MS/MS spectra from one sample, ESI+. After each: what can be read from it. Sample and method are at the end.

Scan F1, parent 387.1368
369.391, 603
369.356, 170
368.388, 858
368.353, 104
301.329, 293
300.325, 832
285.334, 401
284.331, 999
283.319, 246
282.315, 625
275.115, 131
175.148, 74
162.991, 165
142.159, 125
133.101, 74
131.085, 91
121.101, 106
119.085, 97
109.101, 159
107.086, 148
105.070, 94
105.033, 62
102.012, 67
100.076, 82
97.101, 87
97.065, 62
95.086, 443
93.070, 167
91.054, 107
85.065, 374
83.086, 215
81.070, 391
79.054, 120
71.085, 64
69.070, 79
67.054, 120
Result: Fragments with one fitting formula: 142.159 C9H20N+, 133.101 C10H13+, 131.085 C10H11+, 121.101 C9H13+, 119.085 C9H11+, 109.101 C8H13+, 107.086 C8H11+, 105.070 C8H9+, 100.076 C5H10NO+, 97.101 C7H13+, 97.065 C6H9O+, 95.086 C7H11+, 93.070 C7H9+, 91.054 C7H7+, 85.065 C5H9O+, 83.086 C6H11+, 81.070 C6H9+, 79.054 C6H7+, 71.085 C5H11+, 69.070 C5H9+, 67.054 C5H7+. Formula: undetermined. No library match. tR 0.5 min.

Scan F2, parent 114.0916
114.091, 999 precursor
98.007, 20
96.081, 104 C6H10N+ loss of H2O
95.049, 21
79.054, 124 C6H7+ loss of H2O + NH3
69.070, 37 C5H9+ loss of CH3NO
Result: C6H12NO+; most likely C6H11NO as [M+H]+. No structure assigned. tR 0.1 min.
Structure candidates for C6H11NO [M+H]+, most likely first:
- 0.43 Caprolactam, OC1=NCCCCC1
- 0.17 Cyclohexanone oxime, ON=C1CCCCC1
- 0.40 not listed

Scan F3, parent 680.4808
663.455, 567 C42H64O4P+ loss of NH3
607.392, 517 C38H56O4P+ loss of C4H11N
551.329, 388 C34H48O4P+
495.267, 999 C30H40O4P+
439.204, 580 C26H32O4P+
383.141, 480 C22H24O4P+
327.078, 349 C18H16O4P+
251.047, 23
55.029, 25
Result: Likely Tris(2,4-di-tert-butylphenyl)phosphate, CC(C)(C)c1ccc(OP(=O)(Oc2ccc(C(C)(C)C)cc2C(C)(C)C)Oc2ccc(C(C)(C)C)cc2C(C)(C)C)c(C(C)(C)C)c1 (C42H63O4P, [M+NH4]+). Class: Organic phosphoric acids and derivatives. tR 0.5 min.
Structure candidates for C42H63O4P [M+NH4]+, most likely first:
- 0.84 Tris(2,4-di-tert-butylphenyl)phosphate, CC(C)(C)c1ccc(OP(=O)(Oc2ccc(C(C)(C)C)cc2C(C)(C)C)Oc2ccc(C(C)(C)C)cc2C(C)(C)C)c(C(C)(C)C)c1
- 0.16 not listed

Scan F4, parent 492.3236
475.296, 369 C28H44O4P+ loss of NH3
436.232, 40
419.234, 587 C24H36O4P+ loss of C4H11N
404.198, 43
380.170, 28
363.171, 999 C20H28O4P+
348.135, 30
307.109, 619 C16H20O4P+
292.073, 31
251.046, 723 C12H12O4P+
Result: Tentatively bis(2,4-ditert-butylphenyl) hydrogen phosphate, CC(C)(C)c1ccc(OP(=O)(O)Oc2ccc(C(C)(C)C)cc2C(C)(C)C)c(C(C)(C)C)c1 (C28H43O4P, [M+NH4]+). Class: Organic phosphoric acids and derivatives. tR 0.4 min.
Structure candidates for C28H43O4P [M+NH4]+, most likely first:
- 0.63 bis(2,4-ditert-butylphenyl) hydrogen phosphate, CC(C)(C)c1ccc(OP(=O)(O)Oc2ccc(C(C)(C)C)cc2C(C)(C)C)c(C(C)(C)C)c1
- 0.04 bis(2,6-ditert-butylphenyl) hydrogen phosphate, CC(C)(C)c1cccc(C(C)(C)C)c1OP(=O)(O)Oc1c(C(C)(C)C)cccc1C(C)(C)C
- 0.03 bis(3,5-ditert-butylphenyl) hydrogen phosphate, CC(C)(C)c1cc(OP(=O)(O)Oc2cc(C(C)(C)C)cc(C(C)(C)C)c2)cc(C(C)(C)C)c1
- 0.30 not listed

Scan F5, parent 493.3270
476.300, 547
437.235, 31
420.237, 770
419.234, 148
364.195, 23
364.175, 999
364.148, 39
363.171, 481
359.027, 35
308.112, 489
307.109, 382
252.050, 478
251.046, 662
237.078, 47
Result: Composition C28H47NO4P+; not identified further. The selected precursor is its M+1 isotope peak. tR 0.5 min.

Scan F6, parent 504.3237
487.331, 26
487.297, 636 C29H44O4P+ loss of NH3
431.268, 23
431.234, 507 C25H36O4P+ loss of C4H11N
407.335, 72
375.205, 32
375.171, 999 C21H28O4P+
319.144, 23
319.109, 458 C17H20O4P+
263.046, 321 C13H12O4P+
202.107, 22
89.060, 32
Result: Tentatively CC(C)(C)c1cc2c(c(C(C)(C)C)c1)OP(=O)(O)Oc1c(cc(C(C)(C)C)cc1C(C)(C)C)C2 (C29H43O4P, [M+NH4]+). tR 0.5 min.
Structure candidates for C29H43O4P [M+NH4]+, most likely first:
- 0.63 CC(C)(C)c1cc2c(c(C(C)(C)C)c1)OP(=O)(O)Oc1c(cc(C(C)(C)C)cc1C(C)(C)C)C2
- 0.37 not listed

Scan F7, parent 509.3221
492.295, 579 C27H42NO7+ loss of NH3
481.287, 143
436.233, 386 C23H34NO7+ loss of C4H11N
429.318, 181
380.171, 218 C19H26NO7+
376.914, 128
310.309, 157
299.305, 190 C18H39N2O+
282.279, 999 C18H36NO+
281.294, 238 C18H37N2+
271.274, 162 C16H35N2O+
254.247, 736 C16H32NO+
253.264, 280 C16H33N2+
238.080, 152
237.079, 466 C15H11NO2+•
216.122, 148
202.107, 311 C9H16NO4+
166.096, 138
148.829, 192
148.822, 186
148.815, 246
148.809, 259
123.117, 270 C9H15+
95.086, 137 C7H11+
85.101, 175 C6H13+
84.081, 159 C5H10N+
83.086, 187 C6H11+
81.070, 292 C6H9+
75.975, 125
50.004, 143
Result: Ion formula probably C27H45N2O7+. tR 0.5 min.

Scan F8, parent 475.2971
475.294, 41 precursor
419.234, 319 C24H36O4P+ loss of C4H8
363.193, 24
363.171, 999 C20H28O4P+
307.109, 667 C16H20O4P+
251.046, 974 C12H12O4P+
Result: Tentatively bis(2,4-ditert-butylphenyl) hydrogen phosphate, CC(C)(C)c1ccc(OP(=O)(O)Oc2ccc(C(C)(C)C)cc2C(C)(C)C)c(C(C)(C)C)c1 (C28H43O4P, [M+H]+). Class: Organic phosphoric acids and derivatives. tR 0.5 min.
Structure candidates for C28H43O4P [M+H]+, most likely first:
- 0.59 bis(2,4-ditert-butylphenyl) hydrogen phosphate, CC(C)(C)c1ccc(OP(=O)(O)Oc2ccc(C(C)(C)C)cc2C(C)(C)C)c(C(C)(C)C)c1
- 0.41 not listed

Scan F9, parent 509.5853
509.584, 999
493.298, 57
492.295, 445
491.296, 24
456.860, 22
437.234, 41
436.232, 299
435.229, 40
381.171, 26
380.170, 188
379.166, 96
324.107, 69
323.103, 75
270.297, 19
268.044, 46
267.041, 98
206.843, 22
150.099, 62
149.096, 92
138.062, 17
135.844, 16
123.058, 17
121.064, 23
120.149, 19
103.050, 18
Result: Fragments with one fitting formula: 149.096 C10H13O+, 121.064 C8H9O+. Formula: undetermined. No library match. tR 0.4 min.

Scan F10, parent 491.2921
491.291, 438 precursor
475.297, 74
435.263, 34
435.229, 999 C24H36O5P+ loss of C4H8
419.234, 141 C24H36O4P+ loss of C4H8O
379.166, 828 C20H28O5P+
363.171, 242 C20H28O4P+
362.196, 27
323.104, 568 C16H20O5P+
323.083, 37
307.108, 114
271.109, 64 C13H20O4P+
267.041, 496 C12H12O5P+
251.046, 168 C12H12O4P+
205.158, 47 C14H21O+
168.123, 20
149.096, 382 C10H13O+
135.080, 22
121.101, 36
121.065, 129 C8H9O+
109.065, 30
Result: C28H44O5P+; most likely C28H43O5P as [M+H]+. No structure assigned. tR 0.5 min.

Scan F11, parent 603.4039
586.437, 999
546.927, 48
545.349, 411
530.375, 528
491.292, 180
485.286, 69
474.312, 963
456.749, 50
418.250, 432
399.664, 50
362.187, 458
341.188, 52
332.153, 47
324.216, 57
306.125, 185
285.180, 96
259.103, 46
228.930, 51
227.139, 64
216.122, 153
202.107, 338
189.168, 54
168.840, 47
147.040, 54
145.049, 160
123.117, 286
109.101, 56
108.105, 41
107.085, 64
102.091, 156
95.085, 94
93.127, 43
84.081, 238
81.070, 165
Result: Fragments with one fitting formula: 123.117 C9H15+, 107.085 C8H11+, 102.091 C5H12NO+, 95.085 C7H11+, 84.081 C5H10N+, 81.070 C6H9+. Possible markers: 84.081 (lysine or pipecolate immonium). Formula: undetermined. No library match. tR 0.5 min.

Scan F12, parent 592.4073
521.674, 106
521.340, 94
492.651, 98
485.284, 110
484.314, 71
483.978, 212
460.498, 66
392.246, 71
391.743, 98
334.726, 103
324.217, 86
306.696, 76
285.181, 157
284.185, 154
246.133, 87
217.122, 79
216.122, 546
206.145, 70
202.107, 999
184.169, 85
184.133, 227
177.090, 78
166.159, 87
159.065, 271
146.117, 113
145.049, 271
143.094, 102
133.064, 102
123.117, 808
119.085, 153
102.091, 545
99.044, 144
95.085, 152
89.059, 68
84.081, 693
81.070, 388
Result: Fragments with one fitting formula: 166.159 C11H20N+, 159.065 C7H11O4+, 146.117 C7H16NO2+, 133.064 C9H9O+, 123.117 C9H15+, 119.085 C9H11+, 102.091 C5H12NO+, 99.044 C5H7O2+, 95.085 C7H11+, 89.059 C4H9O2+, 84.081 C5H10N+, 81.070 C6H9+. Possible markers: 84.081 (lysine or pipecolate immonium). Tentative formulas, best first: C30H58NO10+, score 0.11. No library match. tR 0.5 min.

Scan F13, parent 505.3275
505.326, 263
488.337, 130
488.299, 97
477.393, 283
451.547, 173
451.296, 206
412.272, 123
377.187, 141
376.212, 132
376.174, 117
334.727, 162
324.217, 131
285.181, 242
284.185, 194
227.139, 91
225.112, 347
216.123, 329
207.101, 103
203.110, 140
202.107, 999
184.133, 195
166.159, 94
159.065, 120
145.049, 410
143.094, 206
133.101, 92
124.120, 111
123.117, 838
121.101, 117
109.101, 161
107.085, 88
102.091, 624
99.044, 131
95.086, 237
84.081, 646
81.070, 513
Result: Ion formula probably C29H47NO4P+. The selected precursor is its M+1 isotope peak. tR 0.5 min.

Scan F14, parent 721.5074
721.506, 999 precursor
663.452, 111 C42H64O4P+ loss of C2H6N2
607.391, 45 C38H56O4P+
569.035, 29
551.327, 90 C34H48O4P+
512.715, 35
495.264, 124
439.204, 104 C26H32O4P+
383.140, 70
382.045, 24
373.119, 41
334.728, 30
327.078, 49 C18H16O4P+
285.181, 71
217.127, 25
216.122, 110
202.107, 174
188.178, 26
159.064, 40
145.049, 90
123.117, 149 C9H15+
110.096, 33 C7H12N+
109.101, 31 C8H13+
107.086, 29 C8H11+
102.091, 155 C5H12NO+
95.085, 61 C7H11+
84.081, 200 C5H10N+
81.070, 148 C6H9+
67.089, 26
59.060, 86 C2H7N2+
54.934, 28
53.046, 27
Result: Ion formula probably C44H70N2O4P+. Another ion of the same compound would help confirm this. tR 0.5 min.

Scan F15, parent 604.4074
587.442, 846
546.350, 140
531.379, 490 C31H51N2O5+ loss of CH3N3O
475.316, 775
474.312, 159 C30H40N3O2+
456.831, 124
441.789, 158
419.253, 311 C23H35N2O5+
307.128, 112 C13H17N5O4+•
285.182, 209 C14H25N2O4+
284.185, 211 C13H24N4O3+•
281.101, 285 C14H17O6+
263.163, 200 C14H21N3O2+•
216.123, 594 C10H18NO4+
207.101, 213 C12H15O3+
202.107, 999 C9H16NO4+
184.133, 182 C10H18NO2+
177.127, 402 C12H17O+
166.159, 195 C11H20N+
159.065, 145 C7H11O4+
145.049, 374 C6H9O4+
143.094, 219
135.080, 141 C9H11O+
131.085, 145 C10H11+
124.120, 110
123.117, 622 C9H15+
119.085, 111 C9H11+
117.070, 254 C9H9+
107.085, 117 C8H11+
102.091, 412 C5H12NO+
99.044, 163 C5H7O2+
95.085, 301 C7H11+
93.070, 119 C7H9+
91.054, 176 C7H7+
84.081, 742 C5H10N+
81.070, 417 C6H9+
Result: Ion formula probably C32H54N5O6+. The call may need more than this one scan. tR 0.5 min.

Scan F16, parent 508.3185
491.291, 999 C28H44O5P+ loss of NH3
435.228, 746 C24H36O5P+ loss of C4H11N
379.166, 543 C20H28O5P+
358.327, 33
329.393, 33
323.104, 339 C16H20O5P+
319.224, 31
289.997, 35
284.331, 79 C19H42N+
278.022, 32
271.107, 41
267.041, 306 C12H12O5P+
256.300, 56 C17H38N+
237.078, 66
205.158, 54 C14H21O+
149.096, 305 C10H13O+
145.988, 29
124.996, 29
121.101, 42 C9H13+
121.065, 73 C8H9O+
120.050, 31
53.003, 28
Result: C28H47NO5P+; most likely C28H43O5P as [M+NH4]+. No structure assigned. tR 0.5 min.

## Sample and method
Mass spectrometer: Thermo Fusion
Method: positive ion mode
Material: metabolite standards
Run type: standard
Dataset: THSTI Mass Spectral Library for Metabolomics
Tags: metabolomics, standards
MassIVE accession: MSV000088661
